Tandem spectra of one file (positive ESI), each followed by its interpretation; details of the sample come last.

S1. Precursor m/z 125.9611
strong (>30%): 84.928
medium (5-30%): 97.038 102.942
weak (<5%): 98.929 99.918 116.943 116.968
Likely inorganic or metal-containing ion. Eluted at 4.5 min.

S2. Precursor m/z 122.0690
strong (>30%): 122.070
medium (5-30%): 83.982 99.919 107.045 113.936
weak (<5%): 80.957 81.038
Likely inorganic or metal-containing ion. A better scan would help confirm this. Eluted at 5.0 min.

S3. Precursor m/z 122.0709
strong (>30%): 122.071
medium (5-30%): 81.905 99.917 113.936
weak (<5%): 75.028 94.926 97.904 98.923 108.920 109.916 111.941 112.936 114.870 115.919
Likely inorganic or metal-containing ion. A better scan would help confirm this. Eluted at 5.3 min.

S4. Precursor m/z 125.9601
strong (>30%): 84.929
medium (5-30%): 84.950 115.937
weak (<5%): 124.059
Likely inorganic or metal-containing ion. Eluted at 5.4 min.

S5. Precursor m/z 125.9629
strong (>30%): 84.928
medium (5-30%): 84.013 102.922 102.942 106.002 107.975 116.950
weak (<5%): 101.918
Likely inorganic or metal-containing ion. Eluted at 6.0 min.

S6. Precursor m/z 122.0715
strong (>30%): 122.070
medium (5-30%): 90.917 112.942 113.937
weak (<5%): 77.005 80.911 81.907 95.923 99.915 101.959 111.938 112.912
Likely inorganic or metal-containing ion. Eluted at 6.3 min.

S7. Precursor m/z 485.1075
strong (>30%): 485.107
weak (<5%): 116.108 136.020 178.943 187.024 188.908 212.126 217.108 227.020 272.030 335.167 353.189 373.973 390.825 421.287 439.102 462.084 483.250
Best ion formula, uncertain: C22H22NaO11+. A better scan would help confirm this. Eluted at 6.8 min.

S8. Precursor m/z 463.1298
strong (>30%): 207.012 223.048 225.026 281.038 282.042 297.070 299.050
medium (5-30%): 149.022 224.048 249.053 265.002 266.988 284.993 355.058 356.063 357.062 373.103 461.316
Formula candidates: C20H23N4O7S+ (90% of fragment height). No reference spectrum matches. Eluted at 6.8 min.

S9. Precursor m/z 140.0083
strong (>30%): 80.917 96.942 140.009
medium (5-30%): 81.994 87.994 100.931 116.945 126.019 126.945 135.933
Likely inorganic or metal-containing ion. Eluted at 6.9 min.

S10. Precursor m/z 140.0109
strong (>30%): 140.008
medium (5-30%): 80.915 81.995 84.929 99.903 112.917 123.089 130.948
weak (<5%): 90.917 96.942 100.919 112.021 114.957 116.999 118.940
Likely inorganic or metal-containing ion. Eluted at 7.1 min.

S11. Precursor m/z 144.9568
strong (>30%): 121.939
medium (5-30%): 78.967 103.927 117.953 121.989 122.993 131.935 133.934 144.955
Likely inorganic or metal-containing ion. Eluted at 7.1 min.

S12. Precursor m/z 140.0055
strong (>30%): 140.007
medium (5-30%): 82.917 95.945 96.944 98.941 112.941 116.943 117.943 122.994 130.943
Likely inorganic or metal-containing ion. Eluted at 7.1 min.

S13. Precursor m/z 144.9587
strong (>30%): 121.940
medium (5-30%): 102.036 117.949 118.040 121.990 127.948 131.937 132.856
Likely inorganic or metal-containing ion. Eluted at 7.3 min.

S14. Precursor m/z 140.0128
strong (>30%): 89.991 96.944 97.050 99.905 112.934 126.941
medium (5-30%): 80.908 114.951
Likely inorganic or metal-containing ion. Eluted at 7.3 min.

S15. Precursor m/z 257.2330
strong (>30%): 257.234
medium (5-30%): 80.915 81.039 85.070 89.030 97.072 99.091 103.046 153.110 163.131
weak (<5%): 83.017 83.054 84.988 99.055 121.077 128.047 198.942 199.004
Formula: undetermined. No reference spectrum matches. Eluted at 7.4 min.

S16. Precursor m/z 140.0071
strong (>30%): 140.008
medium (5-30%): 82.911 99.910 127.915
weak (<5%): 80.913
Likely inorganic or metal-containing ion. Eluted at 7.5 min.

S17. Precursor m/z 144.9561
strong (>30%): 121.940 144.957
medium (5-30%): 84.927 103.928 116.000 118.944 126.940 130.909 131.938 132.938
Likely inorganic or metal-containing ion. Eluted at 7.5 min.

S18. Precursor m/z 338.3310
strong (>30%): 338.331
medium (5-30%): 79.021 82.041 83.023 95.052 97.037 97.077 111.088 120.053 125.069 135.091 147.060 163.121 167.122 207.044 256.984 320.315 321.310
Formula: undetermined. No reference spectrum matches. Eluted at 7.6 min.

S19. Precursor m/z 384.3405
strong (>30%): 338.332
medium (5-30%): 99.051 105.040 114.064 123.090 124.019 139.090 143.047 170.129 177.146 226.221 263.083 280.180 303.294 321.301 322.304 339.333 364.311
Neutral losses: CH2O2 to 338.332. Formula: undetermined. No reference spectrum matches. Eluted at 7.6 min.

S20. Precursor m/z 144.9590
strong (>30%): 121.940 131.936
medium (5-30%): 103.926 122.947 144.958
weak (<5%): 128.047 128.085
Likely inorganic or metal-containing ion. Eluted at 7.8 min.

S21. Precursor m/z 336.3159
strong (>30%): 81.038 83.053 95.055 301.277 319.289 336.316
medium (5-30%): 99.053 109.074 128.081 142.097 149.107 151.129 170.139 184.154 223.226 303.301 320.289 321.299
Neutral losses: H2O + NH3 to 301.277. Formula: undetermined. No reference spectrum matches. Eluted at 7.8 min.

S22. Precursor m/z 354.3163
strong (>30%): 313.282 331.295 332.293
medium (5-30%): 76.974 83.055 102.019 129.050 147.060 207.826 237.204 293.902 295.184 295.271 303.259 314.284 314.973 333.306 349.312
Formula: undetermined. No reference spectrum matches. Eluted at 7.9 min.

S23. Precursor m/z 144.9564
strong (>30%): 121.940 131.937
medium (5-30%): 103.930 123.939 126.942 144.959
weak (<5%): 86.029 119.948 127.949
Likely inorganic or metal-containing ion. Eluted at 7.9 min.

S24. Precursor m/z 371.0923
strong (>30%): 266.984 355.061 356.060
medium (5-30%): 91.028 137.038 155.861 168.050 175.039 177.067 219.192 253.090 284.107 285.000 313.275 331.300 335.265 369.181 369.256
Best ion formula, uncertain: C18H16ClN4O3+. Eluted at 8.0 min.

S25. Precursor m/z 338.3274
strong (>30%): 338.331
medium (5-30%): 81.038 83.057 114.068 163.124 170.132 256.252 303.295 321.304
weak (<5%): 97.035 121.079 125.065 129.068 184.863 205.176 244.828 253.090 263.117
Formula: undetermined. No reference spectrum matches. Eluted at 8.1 min.

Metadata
Mass spectrometer: maXis
Run type: blank
Title: 20200205 FecalKit LCMS Evaluation
Tags: fecal, swabs
